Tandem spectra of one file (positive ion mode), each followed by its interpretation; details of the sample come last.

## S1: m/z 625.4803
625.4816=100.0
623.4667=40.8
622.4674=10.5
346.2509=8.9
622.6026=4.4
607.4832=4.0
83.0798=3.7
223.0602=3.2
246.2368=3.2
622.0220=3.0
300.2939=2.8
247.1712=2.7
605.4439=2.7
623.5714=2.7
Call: Ion formula probably C40H65O5+. A better scan would help confirm this. RT 727 s.

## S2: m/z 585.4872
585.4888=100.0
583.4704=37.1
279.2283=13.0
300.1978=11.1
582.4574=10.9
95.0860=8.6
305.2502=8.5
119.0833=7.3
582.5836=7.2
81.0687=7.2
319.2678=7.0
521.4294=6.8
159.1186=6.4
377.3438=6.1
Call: The ion is C38H65O4+. A better scan would help confirm this. RT 731 s.

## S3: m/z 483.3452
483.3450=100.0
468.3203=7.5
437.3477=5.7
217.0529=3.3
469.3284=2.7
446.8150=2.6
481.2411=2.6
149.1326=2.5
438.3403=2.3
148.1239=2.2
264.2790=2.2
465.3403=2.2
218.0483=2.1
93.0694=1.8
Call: Ion formula probably C31H47O4+. A better scan would help confirm this. RT 728 s.

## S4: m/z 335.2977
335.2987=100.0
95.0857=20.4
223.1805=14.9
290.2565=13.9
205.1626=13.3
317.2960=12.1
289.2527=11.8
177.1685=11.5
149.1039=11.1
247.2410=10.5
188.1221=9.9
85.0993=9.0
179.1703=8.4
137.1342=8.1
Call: Neutral losses: C2H6O to 289.2527. Low-mass fragments fit 95.0857 C7H11+. RT 719 s.

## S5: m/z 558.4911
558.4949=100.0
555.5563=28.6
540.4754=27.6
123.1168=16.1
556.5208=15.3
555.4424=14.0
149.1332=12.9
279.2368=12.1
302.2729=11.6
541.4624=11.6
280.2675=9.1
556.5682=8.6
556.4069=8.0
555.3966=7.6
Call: Neutral losses: NH3 to 541.4624, H2O to 540.4754. Low-mass fragments fit 149.1332 C11H17+. RT 733 s.

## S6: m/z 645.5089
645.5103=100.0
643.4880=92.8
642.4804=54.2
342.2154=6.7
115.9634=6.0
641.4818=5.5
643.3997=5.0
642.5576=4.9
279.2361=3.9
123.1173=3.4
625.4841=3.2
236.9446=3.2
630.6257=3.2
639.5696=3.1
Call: Ion formula probably C38H70NaO6+. A better scan would help confirm this. RT 723 s.

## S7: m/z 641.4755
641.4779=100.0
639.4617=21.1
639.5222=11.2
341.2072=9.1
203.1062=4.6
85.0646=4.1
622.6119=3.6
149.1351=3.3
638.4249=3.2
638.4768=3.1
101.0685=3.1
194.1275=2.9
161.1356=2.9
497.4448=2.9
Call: Ion formula probably C40H65O6+. A better scan would help confirm this. RT 724 s.

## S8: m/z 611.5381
611.5380=100.0 "C36H71N2O5+ (precursor)"
115.0861=19.4 "C5H11N2O+"
369.3127=11.1 "C21H41N2O3+"
351.3015=10.5 "C21H39N2O2+"
352.2921=6.9
608.4705=6.6
609.4291=6.3
609.4671=4.3
184.0761=4.0 "C12H10NO+"
357.3124=4.0 "C20H41N2O3+"
333.2958=3.3
116.0911=3.3
237.2229=3.1 "C16H29O+"
141.0680=2.8
Call: C36H71N2O5+; most likely C36H70N2O5 as [M+H]+. No structure assigned. Confidence 0.93. RT 718 s.
Ranked candidates for C36H70N2O5 [M+H]+: CCCCCCCCCCCCCC(CC(=O)NC(CCCN)C(=O)O)OC(=O)CCCCCCCCCCCC(C)C (in silico) (8%); CCCCCCCCCCCCCCC(=O)OC(CCCCCCCCCCCCC)CC(=O)NC(CCCN)C(=O)O (in silico) (3%); CC(C)CCCCCCCCCCCC(=O)OC(CCCCCCCCCCC(C)C)CC(=O)NC(CCCN)C(=O)O (in silico) (3%); other (86%)

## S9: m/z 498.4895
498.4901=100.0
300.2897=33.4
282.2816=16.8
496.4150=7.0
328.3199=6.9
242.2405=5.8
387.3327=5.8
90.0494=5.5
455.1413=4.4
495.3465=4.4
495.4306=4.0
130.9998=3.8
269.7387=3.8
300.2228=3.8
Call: Formula candidates: C31H64NO3+ (26% of fragment height). RT 720 s.

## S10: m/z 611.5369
611.5380=100.0 "C36H71N2O5+ (precursor)"
115.0868=31.8 "C5H11N2O+"
351.3011=17.4 "C21H39N2O2+"
369.3103=15.8 "C21H41N2O3+"
608.4693=15.7
184.0721=9.4
609.4563=8.7
352.2884=8.6
608.5067=7.7
425.3946=6.6
357.3091=4.8 "C20H41N2O3+"
593.4366=4.8
333.2911=4.7 "C21H37N2O+"
159.0779=4.4 "C6H11N2O3+"
Call: C36H71N2O5+; most likely C36H70N2O5 as [M+H]+. No structure assigned. Likely class: Carboxylic acids and derivatives. Confidence 0.98. RT 716 s.
Ranked candidates for C36H70N2O5 [M+H]+: CCCCCCCCCCCCCC(CC(=O)NC(CCCN)C(=O)O)OC(=O)CCCCCCCCCCCC(C)C (in silico) (9%); NAOrn 15:0/16:0, CCCCCCCCCCCCCCC(=O)OC(CCCCCCCC)CCCCCCC(=O)NC(CCCN)C(=O)O (7%); CCCCCCCCCCCCCCC(=O)OC(CCCCCCCCCCCCC)CC(=O)NC(CCCN)C(=O)O (in silico) (4%); CC(C)CCCCCCCCCCCC(=O)OC(CCCCCCCCCCC(C)C)CC(=O)NC(CCCN)C(=O)O (in silico) (3%); other (77%)

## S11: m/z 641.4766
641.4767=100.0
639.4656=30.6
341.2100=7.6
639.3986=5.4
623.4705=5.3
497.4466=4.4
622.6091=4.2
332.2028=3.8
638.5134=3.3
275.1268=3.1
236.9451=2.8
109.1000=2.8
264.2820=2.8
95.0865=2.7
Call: Ion formula probably C40H65O6+. A better scan would help confirm this. RT 725 s.

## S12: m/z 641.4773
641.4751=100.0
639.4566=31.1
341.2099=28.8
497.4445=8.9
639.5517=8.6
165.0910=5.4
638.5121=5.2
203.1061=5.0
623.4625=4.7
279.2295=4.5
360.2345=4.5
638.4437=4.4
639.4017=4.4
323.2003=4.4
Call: Ion formula probably C40H65O6+. A better scan would help confirm this. RT 722 s.

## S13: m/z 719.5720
184.0747=100.0
719.5687=30.4 "C39H80N2O7P+ (precursor)"
185.0756=6.3
556.5380=6.2
125.0004=4.6 "C2H6O4P+"
577.5181=3.9
264.2720=3.6
717.5154=3.3
557.5306=3.2
538.5231=3.2
716.5532=3.2
Call: C39H80N2O7P+; most likely C39H79N2O7P as [M+H]+. No structure assigned. Confidence 0.87. RT 735 s.

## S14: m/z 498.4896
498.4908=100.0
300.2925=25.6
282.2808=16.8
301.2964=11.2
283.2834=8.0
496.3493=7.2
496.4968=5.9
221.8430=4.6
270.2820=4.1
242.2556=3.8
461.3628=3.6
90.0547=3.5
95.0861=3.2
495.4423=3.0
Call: Formula candidates: C31H64NO3+ (51% of fragment height). Assuming C31H64NO3+: fragments: 300.2925 C18H38NO2+, 282.2808 C18H36NO+, 270.2820 C17H36NO+, 95.0861 C7H11+, 90.0547 C3H8NO2+. RT 719 s.

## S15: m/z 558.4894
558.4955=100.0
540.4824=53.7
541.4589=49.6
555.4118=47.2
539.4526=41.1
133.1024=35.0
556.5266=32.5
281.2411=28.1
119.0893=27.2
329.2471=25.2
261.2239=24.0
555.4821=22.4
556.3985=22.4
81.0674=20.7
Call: Neutral losses: NH3 to 541.4589. RT 727 s.

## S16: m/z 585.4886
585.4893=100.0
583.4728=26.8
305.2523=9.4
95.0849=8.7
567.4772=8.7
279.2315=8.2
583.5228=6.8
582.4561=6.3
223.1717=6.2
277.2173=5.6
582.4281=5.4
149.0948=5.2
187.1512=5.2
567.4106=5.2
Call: Ion formula probably C38H65O4+. RT 733 s.

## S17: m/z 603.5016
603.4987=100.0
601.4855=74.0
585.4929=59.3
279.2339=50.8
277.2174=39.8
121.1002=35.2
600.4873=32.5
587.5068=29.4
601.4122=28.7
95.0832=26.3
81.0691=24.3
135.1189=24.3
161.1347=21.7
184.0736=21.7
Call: Ion formula probably C38H67O5+. RT 727 s.

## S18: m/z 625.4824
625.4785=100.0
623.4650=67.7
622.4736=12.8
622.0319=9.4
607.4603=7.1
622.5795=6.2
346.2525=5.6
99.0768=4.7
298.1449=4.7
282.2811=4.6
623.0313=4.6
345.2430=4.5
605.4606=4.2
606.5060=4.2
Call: Ion formula probably C40H65O5+. A better scan would help confirm this. RT 725 s.

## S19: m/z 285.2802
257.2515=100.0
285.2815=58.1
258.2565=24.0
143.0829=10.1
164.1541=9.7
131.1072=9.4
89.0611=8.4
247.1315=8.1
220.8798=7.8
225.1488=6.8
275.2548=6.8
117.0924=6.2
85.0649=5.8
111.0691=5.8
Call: Ion formula probably C18H37O2+. A better scan would help confirm this. RT 736 s.

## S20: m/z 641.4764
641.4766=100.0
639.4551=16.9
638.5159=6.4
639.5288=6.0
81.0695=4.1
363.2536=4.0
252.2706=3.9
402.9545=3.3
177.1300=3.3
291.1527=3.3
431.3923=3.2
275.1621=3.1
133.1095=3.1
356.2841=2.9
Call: Ion formula probably C40H65O6+. A better scan would help confirm this. RT 726 s.

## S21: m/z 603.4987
601.4843=100.0
585.4877=80.0 "C38H65O4+ loss of H2O"
279.2341=73.9 "C18H31O2+"
603.5018=73.7 "C38H67O5+ (precursor)"
277.2191=43.1 "C18H29O2+"
587.5017=39.6
307.2657=34.5 "C20H35O2+"
586.4903=26.7
583.4768=21.9
559.4730=20.6 "C36H63O4+ loss of C2H4O"
600.4792=19.7
491.4131=18.1 "C31H55O4+"
305.2550=17.8
323.2656=17.3
Call: Ion formula probably C38H67O5+. Confidence 0.53. RT 731 s.
Ranked candidates for C38H66O5 [M+H]+: 1-(3-hexadecanoyl-2,4,6-trihydroxyphenyl)hexadecan-1-one, CCCCCCCCCCCCCCCC(=O)c1c(O)cc(O)c(C(=O)CCCCCCCCCCCCCCC)c1O (14%); other (86%)

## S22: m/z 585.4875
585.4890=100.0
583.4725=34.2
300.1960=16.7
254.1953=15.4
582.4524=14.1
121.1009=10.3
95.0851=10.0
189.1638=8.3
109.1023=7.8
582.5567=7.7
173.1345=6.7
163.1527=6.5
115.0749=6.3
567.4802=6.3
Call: The ion is C38H65O4+. A better scan would help confirm this. RT 729 s.

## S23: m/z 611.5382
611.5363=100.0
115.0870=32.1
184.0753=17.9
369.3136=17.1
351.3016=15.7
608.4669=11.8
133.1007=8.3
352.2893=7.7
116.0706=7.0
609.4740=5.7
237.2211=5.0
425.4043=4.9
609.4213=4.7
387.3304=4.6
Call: Low-mass fragments fit 116.0706 C5H10NO2+, 115.0870 C5H11N2O+. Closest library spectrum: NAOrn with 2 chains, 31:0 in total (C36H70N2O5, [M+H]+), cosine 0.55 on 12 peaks; too weak to name it. RT 717 s.

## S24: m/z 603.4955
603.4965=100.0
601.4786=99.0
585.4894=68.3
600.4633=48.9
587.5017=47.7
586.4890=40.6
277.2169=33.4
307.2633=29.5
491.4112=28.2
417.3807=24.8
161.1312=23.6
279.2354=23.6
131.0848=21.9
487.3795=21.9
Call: Ion formula probably C38H67O5+. A better scan would help confirm this. RT 730 s.

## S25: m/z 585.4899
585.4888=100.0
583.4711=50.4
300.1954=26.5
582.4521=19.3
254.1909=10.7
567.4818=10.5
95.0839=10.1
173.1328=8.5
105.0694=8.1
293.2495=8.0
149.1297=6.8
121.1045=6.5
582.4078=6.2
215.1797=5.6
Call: Ion formula probably C38H65O4+. RT 728 s.

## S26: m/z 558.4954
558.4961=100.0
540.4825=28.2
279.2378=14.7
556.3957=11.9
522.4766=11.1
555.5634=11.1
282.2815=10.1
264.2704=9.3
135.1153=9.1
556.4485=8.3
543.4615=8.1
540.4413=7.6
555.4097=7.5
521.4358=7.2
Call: Neutral losses: H2O to 540.4825. RT 717 s.

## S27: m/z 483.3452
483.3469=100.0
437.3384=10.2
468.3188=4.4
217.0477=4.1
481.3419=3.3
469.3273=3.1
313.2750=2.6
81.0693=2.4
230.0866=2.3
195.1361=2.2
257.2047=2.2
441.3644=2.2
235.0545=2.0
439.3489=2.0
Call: Ion formula probably C31H47O4+. A better scan would help confirm this. RT 730 s.

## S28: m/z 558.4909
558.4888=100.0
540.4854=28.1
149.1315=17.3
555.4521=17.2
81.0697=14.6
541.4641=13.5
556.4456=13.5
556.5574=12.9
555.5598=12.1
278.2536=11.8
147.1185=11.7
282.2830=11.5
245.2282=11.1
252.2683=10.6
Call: Ion formula probably C36H64NO3+. RT 734 s.

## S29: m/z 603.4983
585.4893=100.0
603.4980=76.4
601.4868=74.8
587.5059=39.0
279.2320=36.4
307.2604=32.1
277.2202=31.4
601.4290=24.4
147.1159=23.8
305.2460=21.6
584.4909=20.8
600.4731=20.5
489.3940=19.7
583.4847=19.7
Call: Ion formula probably C38H67O5+. RT 733 s.

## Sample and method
Sample origin: Mus musculus
Acquired on: maXis
Study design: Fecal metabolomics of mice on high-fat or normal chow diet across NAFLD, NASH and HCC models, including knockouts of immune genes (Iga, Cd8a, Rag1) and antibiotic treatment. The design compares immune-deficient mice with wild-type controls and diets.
Treatment: high-fat diet
Antibiotics: none
Time: 11 months
Material: feces
Method: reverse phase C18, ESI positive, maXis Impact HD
Extract: ethanol-water (9:1)
Health: obese no IgA
Strain: C57Bl/6
Genotype: Iga knockout
Title: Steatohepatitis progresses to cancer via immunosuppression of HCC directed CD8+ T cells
